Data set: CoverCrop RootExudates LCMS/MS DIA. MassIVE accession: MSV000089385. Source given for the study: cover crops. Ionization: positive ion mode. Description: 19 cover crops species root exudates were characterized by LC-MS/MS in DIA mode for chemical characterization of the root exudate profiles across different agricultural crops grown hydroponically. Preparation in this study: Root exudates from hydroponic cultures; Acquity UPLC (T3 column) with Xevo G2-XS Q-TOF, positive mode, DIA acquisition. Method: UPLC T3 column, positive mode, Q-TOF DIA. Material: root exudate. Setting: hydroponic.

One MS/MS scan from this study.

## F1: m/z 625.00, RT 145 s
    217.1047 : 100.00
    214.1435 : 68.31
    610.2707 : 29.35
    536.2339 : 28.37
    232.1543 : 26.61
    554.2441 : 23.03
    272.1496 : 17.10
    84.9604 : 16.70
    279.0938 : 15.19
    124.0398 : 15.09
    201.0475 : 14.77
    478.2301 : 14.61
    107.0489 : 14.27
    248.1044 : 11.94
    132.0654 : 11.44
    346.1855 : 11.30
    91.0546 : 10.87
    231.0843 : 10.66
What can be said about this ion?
Reads as inorganic or metal-containing ion. A better scan would help confirm this. (p = 0.78)
